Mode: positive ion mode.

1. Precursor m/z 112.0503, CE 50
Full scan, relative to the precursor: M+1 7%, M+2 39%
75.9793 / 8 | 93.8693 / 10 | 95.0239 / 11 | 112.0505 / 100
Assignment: Likely formula C4H5N3O ([M+H]+, ion C4H6N3O+). RT = 252 s

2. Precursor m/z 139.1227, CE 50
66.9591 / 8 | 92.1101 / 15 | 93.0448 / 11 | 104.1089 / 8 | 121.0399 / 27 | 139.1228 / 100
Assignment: Ion formula probably C8H15N2+. The spectrum may be mixed. RT = 252 s

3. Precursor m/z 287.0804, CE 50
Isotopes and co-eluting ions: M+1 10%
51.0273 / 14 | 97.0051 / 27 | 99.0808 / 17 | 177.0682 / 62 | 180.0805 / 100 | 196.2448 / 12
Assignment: Ion formula probably C9H21O6P2+. A better scan would help confirm this. Some main peaks are unassigned, so the spectrum may be mixed. RT = 253 s

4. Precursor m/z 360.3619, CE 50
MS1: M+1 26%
58.0653 / 53 [C3H8N+] | 91.0543 / 100 [C7H7+] | 265.2035 / 26 | 268.3018 / 36 | 360.3620 / 61 [C25H46N+ precursor]
Assignment: [M]+ of C25H46N; a weak lead is Cetalkonium, CCCCCCCCCCCCCCCC[N+](C)(C)Cc1ccccc1 or something close to it. Likely class: Benzene and substituted derivatives. Confidence 0.56. RT = 253 s.
Ranked candidates for C25H46N [M]+: Cetalkonium, CCCCCCCCCCCCCCCC[N+](C)(C)Cc1ccccc1 56% | something else 44%

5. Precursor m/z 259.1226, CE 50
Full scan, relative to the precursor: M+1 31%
116.9774 / 25 | 167.0328 / 25 | 167.0734 / 100 [C12H9N+•] | 259.1226 / 49 [C18H15N2+ precursor]
Assignment: Ion formula probably C18H15N2+. A better scan would help confirm this. Confidence 0.85. RT = 253 s

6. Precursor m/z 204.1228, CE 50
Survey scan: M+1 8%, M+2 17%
60.0808 / 13 [C3H10N+] | 85.0283 / 100 [C4H5O2+] | 106.9548 / 5 | 116.9515 / 8 | 204.1226 / 9 [C9H18NO4+ precursor]
Assignment: [M]+ of C9H18NO4; a weak lead is Acetylcarnitine, CC(=O)OC(CC(=O)O)C[N+](C)(C)C or something close to it. Confidence 0.56. RT = 254 s.
Ranked candidates: Acetylcarnitine, CC(=O)OC(CC(=O)O)C[N+](C)(C)C as [M+H]+ 30% | 4-acetyloxy-4-oxo-1-(trimethylazaniumyl)butan-2-olate, CC(=O)OC(=O)CC([O-])C[N+](C)(C)C as [M+H]+ 3% | something else 67%

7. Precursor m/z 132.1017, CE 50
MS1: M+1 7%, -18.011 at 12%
44.0495 / 13 [C2H6N+ loss of C4H8O2] | 69.0700 / 10 [C5H9+ loss of CH5NO2] | 86.0963 / 100 [C5H12N+ loss of CH2O2] | 94.9702 / 9 | 132.1026 / 13 [C6H14NO2+ precursor]
Assignment: Likely Leucine, CC(C)CC(N)C(=O)O or a close isomer (C6H13NO2, [M+H]+). Likely class: Carboxylic acids and derivatives. Confidence 0.82. RT = 254 s.
Ranked candidates for C6H13NO2 [M+H]+: Leucine, CC(C)CC(N)C(=O)O 82% | something else 18%

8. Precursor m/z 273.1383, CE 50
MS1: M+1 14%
74.0038 / 16 | 77.9686 / 17 | 167.0732 / 54 [C12H9N+•] | 180.0808 / 100 [C13H10N+ loss of C6H7N] | 259.1632 / 20 | 273.1402 / 39 [C19H17N2+ precursor]
Assignment: The ion is C19H17N2+. A better scan would help confirm this. Confidence 0.97. RT = 254 s.
Ranked candidates for C19H16N2 [M+H]+: 9-(2-pyridin-2-ylethyl)carbazole, c1ccc(CCn2c3ccccc3c3ccccc32)nc1 7% | 9-(2-pyridin-4-ylethyl)carbazole, c1ccc2c(c1)c1ccccc1n2CCc1ccncc1 5% | something else 88%

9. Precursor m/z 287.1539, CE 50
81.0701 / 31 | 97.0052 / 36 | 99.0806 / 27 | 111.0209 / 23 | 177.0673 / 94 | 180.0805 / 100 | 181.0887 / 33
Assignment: By mass alone: 99.0806 C6H11O+, 81.0701 C6H9+. No formula scored well. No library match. The spectrum may be mixed. RT = 254 s

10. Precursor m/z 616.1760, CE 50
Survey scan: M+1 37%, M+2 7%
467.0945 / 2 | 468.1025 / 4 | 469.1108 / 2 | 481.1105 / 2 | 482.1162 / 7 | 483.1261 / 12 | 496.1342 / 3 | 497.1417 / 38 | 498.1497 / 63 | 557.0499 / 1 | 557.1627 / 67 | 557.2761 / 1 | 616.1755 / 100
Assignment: Ranked ion formulas (unconfirmed): C28H30N3O13+ 0.35. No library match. RT = 254 s

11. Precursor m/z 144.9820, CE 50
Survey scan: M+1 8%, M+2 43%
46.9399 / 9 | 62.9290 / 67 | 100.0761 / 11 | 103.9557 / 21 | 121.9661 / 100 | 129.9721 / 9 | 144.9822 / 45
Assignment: Likely inorganic or metal-containing ion. A better scan would help confirm this. Confidence 0.78. RT = 255 s

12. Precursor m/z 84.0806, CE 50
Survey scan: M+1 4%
42.0338 / 100 [C2H4N+ loss of C3H6] | 76.9883 / 21 | 84.0810 / 21 [C5H10N+ precursor]
Assignment: The ion is C5H10N+. A better scan would help confirm this. Confidence 0.98. RT = 255 s.
Ranked candidates for C5H9N [M+H]+: Pentanenitrile, CCCCC#N 13% | something else 87%

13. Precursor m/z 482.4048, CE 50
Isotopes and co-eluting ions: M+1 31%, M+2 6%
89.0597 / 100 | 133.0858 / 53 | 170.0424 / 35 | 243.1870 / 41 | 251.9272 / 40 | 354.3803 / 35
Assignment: Likely formula C25H52O7 ([M+NH4]+, ion C25H56NO7+). A better scan would help confirm this. Confidence 0.83. RT = 255 s.
Ranked candidates for C25H52O7 [M+NH4]+: CCCCCCCCCCCCCOCCOCCOCCOCCOCCOCCO 23% | CC(C)CCCCCCCCCCOCCOCCOCCOCCOCCOCCO 4% | something else 73%

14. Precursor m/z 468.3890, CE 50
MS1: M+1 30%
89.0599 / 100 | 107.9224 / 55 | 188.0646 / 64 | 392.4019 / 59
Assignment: The ion is C24H54NO7+. A better scan would help confirm this. Some main peaks are unassigned, so the spectrum may be mixed. RT = 255 s

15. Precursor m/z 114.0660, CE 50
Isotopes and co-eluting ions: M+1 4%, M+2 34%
44.0494 / 75 [C2H6N+ loss of C2H2N2O] | 68.0496 / 8 | 86.0715 / 8 [C3H8N3+ loss of CO] | 100.1273 / 5 | 114.0660 / 100 [C4H8N3O+ precursor]
Assignment: Likely Creatinine, CN1CC(=O)NC1=N (C4H7N3O, [M+H]+). Confidence 0.85. RT = 256 s.
Ranked candidates for C4H7N3O [M+H]+: Creatinine, CN1CC(=O)NC1=N 85% | something else 15%

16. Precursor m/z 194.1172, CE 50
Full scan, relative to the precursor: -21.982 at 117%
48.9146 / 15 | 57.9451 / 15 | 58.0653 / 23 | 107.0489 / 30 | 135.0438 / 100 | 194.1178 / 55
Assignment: Mass differences fit C3H9N to 135.0438. By mass alone: 107.0489 C7H7O+, 58.0653 C3H8N+. No formula scored well. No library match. RT = 256 s

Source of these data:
MS platform: Thermo Orbitrap Exploris 240
Sample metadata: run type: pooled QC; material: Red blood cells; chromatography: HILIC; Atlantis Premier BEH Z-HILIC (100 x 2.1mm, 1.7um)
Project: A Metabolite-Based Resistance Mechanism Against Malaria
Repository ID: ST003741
